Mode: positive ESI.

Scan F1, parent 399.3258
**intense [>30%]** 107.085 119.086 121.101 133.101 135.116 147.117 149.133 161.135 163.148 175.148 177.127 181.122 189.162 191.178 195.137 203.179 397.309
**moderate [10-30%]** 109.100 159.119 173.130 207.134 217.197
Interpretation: Best ion formula, uncertain: C27H43O2+. Confidence 0.78. Elutes at 6.8 min.
Peak assignments: m/z 107.085 C8H11+; m/z 119.086 C9H11+; m/z 149.133 C11H17+; m/z 163.148 C12H19+; m/z 175.148 C13H19+; m/z 177.127 C12H17O+; m/z 181.122 C11H17O2+; m/z 195.137 C12H19O2+; m/z 203.179 C15H23+

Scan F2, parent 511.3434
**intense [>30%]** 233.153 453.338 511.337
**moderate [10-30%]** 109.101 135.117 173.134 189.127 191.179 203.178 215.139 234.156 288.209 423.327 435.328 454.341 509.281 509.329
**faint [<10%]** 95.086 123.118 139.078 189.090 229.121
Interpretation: Low-mass fragments fit 109.101 C8H13+, 95.086 C7H11+. Formula: undetermined. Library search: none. Elutes at 6.8 min.

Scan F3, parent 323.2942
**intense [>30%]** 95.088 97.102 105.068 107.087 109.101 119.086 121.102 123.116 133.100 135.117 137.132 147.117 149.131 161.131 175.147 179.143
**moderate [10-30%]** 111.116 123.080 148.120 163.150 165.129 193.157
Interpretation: Composition C21H39O2+; not identified further. Confidence 0.97. Elutes at 6.7 min.
Peak assignments: m/z 97.102 C7H13+; m/z 109.101 C8H13+; m/z 111.116 C8H15+; m/z 119.086 C9H11+; m/z 123.080 C8H11O+; m/z 123.116 C9H15+; m/z 137.132 C10H17+; m/z 175.147 C13H19+; m/z 179.143 C12H19O+

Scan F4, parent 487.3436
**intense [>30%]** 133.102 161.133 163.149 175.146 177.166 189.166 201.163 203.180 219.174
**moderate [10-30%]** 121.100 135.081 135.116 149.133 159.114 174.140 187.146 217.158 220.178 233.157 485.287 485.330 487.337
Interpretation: Best ion formula, uncertain: C30H47O5+. This scan alone may not settle the call. Elutes at 6.6 min.

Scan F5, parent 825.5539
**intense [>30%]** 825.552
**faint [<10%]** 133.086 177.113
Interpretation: Best ion formula, uncertain: C40H82NaO15+. Another ion of the same compound would help confirm this. Confidence 0.74. Elutes at 6.4 min.
Peak assignments: m/z 177.113 C8H17O4+; m/z 825.552 C40H82NaO15+ (precursor)

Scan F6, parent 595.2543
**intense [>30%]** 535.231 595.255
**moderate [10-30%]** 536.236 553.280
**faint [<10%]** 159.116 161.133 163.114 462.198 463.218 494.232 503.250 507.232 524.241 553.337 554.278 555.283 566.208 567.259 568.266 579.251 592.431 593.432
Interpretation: Mass differences fit CO to 567.259, C2H4O2 to 535.231. Low-mass fragments fit 161.133 C12H17+. Formula: undetermined. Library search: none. Elutes at 7.0 min.

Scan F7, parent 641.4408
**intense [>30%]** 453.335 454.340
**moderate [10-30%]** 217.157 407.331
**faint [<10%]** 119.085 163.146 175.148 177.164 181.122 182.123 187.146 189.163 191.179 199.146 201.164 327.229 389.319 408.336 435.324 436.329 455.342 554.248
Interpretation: Ion C39H61O7+, likely [M+H]+ of C39H60O7; structure open. Confidence 0.87. Elutes at 7.1 min.
Peak assignments: m/z 175.148 C13H19+; m/z 177.164 C13H21+; m/z 181.122 C11H17O2+; m/z 189.163 C14H21+; m/z 191.179 C14H23+; m/z 407.331 C29H43O+; m/z 435.324 C30H43O2+; m/z 453.335 C30H45O3+

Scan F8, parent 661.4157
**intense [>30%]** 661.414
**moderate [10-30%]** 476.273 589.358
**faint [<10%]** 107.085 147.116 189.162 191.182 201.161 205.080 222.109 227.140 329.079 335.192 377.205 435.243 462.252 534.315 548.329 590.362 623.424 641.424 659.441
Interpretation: Formula: undetermined. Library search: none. Elutes at 7.1 min.

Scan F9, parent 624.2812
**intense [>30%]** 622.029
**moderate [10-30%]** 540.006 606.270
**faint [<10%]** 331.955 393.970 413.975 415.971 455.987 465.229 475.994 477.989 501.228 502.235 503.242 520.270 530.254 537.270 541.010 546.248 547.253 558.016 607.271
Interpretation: Best ion formula, uncertain: C35H38N5O6+. Another ion of the same compound would help confirm this. Some main peaks are unassigned, so the spectrum may be mixed. Elutes at 7.0 min.

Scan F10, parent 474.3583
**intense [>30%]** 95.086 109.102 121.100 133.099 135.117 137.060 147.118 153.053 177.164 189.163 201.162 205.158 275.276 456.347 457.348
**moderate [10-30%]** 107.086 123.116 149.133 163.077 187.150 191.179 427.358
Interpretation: Best ion formula, uncertain: C29H48NO4+. This scan alone may not settle the call. Confidence 0.81. Elutes at 6.6 min.
Peak assignments: m/z 95.086 C7H11+; m/z 107.086 C8H11+; m/z 123.116 C9H15+; m/z 137.060 C8H9O2+; m/z 149.133 C11H17+; m/z 177.164 C13H21+; m/z 189.163 C14H21+; m/z 191.179 C14H23+; m/z 205.158 C14H21O+; m/z 456.347 C29H46NO3+

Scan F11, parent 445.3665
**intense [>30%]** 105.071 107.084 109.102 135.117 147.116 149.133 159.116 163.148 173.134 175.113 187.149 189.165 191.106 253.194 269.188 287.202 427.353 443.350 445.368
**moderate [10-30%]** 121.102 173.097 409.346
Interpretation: Composition C29H49O3+; not identified further. Elutes at 6.7 min.

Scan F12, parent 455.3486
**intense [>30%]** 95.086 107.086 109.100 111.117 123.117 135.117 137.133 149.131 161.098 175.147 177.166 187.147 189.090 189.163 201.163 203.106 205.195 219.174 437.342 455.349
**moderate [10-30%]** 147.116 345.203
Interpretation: Low-mass fragments fit 137.133 C10H17+, 123.117 C9H15+, 111.117 C8H15+, 107.086 C8H11+, 95.086 C7H11+. Formula: undetermined. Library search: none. Elutes at 6.7 min.

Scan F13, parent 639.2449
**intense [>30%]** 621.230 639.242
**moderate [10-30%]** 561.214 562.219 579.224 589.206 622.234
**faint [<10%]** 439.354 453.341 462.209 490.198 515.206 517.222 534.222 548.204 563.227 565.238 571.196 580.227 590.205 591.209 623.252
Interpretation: Ion C35H35N4O8+, likely [M+H]+ of C35H34N4O8; structure open. Likely class: Tetrapyrroles and derivatives. Confidence 0.94. Elutes at 6.7 min.
Peak assignments: m/z 490.198 C27H28N3O6+; m/z 534.222 C29H32N3O7+; m/z 561.214 C33H29N4O5+; m/z 562.219 C30H32N3O8+; m/z 563.227 C33H31N4O5+; m/z 571.196 C34H27N4O5+; m/z 579.224 C33H31N4O6+; m/z 589.206 C34H29N4O6+; m/z 639.242 C35H35N4O8+ (precursor)

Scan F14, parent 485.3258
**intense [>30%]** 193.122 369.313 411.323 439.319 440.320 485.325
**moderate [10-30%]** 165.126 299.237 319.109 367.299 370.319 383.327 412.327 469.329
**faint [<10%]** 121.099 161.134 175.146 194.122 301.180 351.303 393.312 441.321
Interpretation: Ion C30H45O5+, likely [M+H]+ of C30H44O5; structure open. Confidence 0.88. Elutes at 6.9 min.
Ranked candidates for C30H44O5 [M+H]+: CC1(C(=O)O)CCC2(C)CCC3(C)C(=CC(=O)C4C5(C)CCCC(C)(C(=O)O)C5CCC43C)C2C1: 0.10; C=C(C)C1CCC2(C(=O)O)CCC3(C)C(CCC4C5(C)CC(=O)OC(=O)C(C)(C)C5CCC43C)C12: 0.06; none of these: 0.84
Peak assignments: m/z 165.126 C11H17O+; m/z 193.122 C12H17O2+; m/z 299.237 C21H31O+; m/z 301.180 C19H25O3+; m/z 351.303 C26H39+; m/z 367.299 C26H39O+; m/z 411.323 C28H43O2+; m/z 439.319 C29H43O3+; m/z 485.325 C30H45O5+ (precursor)

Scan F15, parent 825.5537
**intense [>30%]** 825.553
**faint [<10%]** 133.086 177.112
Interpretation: Best ion formula, uncertain: C40H82NaO15+. Another ion of the same compound would help confirm this. Confidence 0.74. Elutes at 6.4 min.
Peak assignments: m/z 177.112 C8H17O4+; m/z 825.553 C40H82NaO15+ (precursor)

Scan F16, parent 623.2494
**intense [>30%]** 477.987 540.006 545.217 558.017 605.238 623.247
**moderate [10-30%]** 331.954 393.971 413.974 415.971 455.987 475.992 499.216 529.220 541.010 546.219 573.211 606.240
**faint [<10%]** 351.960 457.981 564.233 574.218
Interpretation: Ion C35H35N4O7+, likely [M+H]+ of C35H34N4O7; structure open. Elutes at 6.9 min.

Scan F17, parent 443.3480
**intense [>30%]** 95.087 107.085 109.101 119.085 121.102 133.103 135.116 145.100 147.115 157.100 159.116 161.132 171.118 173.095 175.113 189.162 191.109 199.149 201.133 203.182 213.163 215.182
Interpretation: Best ion formula, uncertain: C27H48NaO3+. Confidence 0.77. Elutes at 7.0 min.
Peak assignments: m/z 107.085 C8H11+; m/z 109.101 C8H13+; m/z 119.085 C9H11+; m/z 157.100 C12H13+; m/z 159.116 C12H15+; m/z 161.132 C12H17+; m/z 171.118 C13H15+; m/z 173.095 C12H13O+; m/z 213.163 C16H21+

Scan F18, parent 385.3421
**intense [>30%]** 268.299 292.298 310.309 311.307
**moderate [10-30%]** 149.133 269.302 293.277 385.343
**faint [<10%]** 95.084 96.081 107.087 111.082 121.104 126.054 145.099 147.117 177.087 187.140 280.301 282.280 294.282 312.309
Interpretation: Best ion formula, uncertain: C22H45N2O3+. This scan alone may not settle the call. Confidence 0.79. Elutes at 6.6 min.
Peak assignments: m/z 96.081 C6H10N+; m/z 268.299 C18H38N+; m/z 280.301 C19H38N+; m/z 282.280 C18H36NO+; m/z 292.298 C20H38N+; m/z 310.309 C20H40NO+; m/z 385.343 C22H45N2O3+ (precursor)

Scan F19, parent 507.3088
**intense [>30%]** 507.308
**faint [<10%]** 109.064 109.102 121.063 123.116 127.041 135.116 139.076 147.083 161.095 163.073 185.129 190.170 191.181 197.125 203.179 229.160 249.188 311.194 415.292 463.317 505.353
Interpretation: Best ion formula, uncertain: C30H44NaO5+. Another ion of the same compound would help confirm this. Elutes at 6.9 min.

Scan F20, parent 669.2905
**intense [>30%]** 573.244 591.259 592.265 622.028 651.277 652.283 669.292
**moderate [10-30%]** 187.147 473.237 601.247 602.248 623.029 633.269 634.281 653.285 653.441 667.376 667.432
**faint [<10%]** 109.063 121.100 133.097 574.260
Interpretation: Best ion formula, uncertain: C37H41N4O8+. This scan alone may not settle the call. Confidence 0.80. Elutes at 7.2 min.
Peak assignments: m/z 473.237 C24H33N4O6+; m/z 573.244 C32H35N3O7+•; m/z 591.259 C35H35N4O5+; m/z 592.265 C32H38N3O8+; m/z 601.247 C36H33N4O5+; m/z 602.248 C33H36N3O8+; m/z 633.269 C37H37N4O6+; m/z 634.281 C37H38N4O6+•; m/z 651.277 C37H39N4O7+; m/z 669.292 C37H41N4O8+ (precursor)

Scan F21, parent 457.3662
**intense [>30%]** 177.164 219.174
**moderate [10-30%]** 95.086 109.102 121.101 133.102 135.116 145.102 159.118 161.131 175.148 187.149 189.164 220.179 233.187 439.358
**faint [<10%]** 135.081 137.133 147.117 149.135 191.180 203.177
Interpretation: Composition C30H49O3+; not identified further. This scan alone may not settle the call. Confidence 0.97. Elutes at 6.9 min.
Peak assignments: m/z 95.086 C7H11+; m/z 109.102 C8H13+; m/z 135.081 C9H11O+; m/z 137.133 C10H17+; m/z 161.131 C12H17+; m/z 175.148 C13H19+; m/z 177.164 C13H21+; m/z 189.164 C14H21+; m/z 219.174 C15H23O+; m/z 439.358 C30H47O2+

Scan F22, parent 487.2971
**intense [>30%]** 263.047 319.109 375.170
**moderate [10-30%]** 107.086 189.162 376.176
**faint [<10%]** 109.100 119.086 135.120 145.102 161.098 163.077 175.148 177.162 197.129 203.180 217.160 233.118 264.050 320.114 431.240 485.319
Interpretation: Ion C29H44O4P+, likely [M+H]+ of C29H43O4P; structure open. This scan alone may not settle the call. Confidence 0.77. Elutes at 6.8 min.
Ranked candidates for C29H43O4P [M+H]+: CC(C)(C)c1cc2c(c(C(C)(C)C)c1)OP(=O)(O)Oc1c(cc(C(C)(C)C)cc1C(C)(C)C)C2: 0.16; none of these: 0.84
Peak assignments: m/z 107.086 C8H11+; m/z 119.086 C9H11+; m/z 175.148 C13H19+; m/z 197.129 C8H22O3P+; m/z 203.180 C15H23+; m/z 263.047 C13H12O4P+; m/z 319.109 C17H20O4P+; m/z 375.170 C21H28O4P+

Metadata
Sample origin: Atta texana
Instrument: maXis
Material: fungus garden
Method: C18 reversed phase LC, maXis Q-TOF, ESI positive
Extract: dichloromethane-methanol (2:1)
Setting: fungus garden layer D
Study: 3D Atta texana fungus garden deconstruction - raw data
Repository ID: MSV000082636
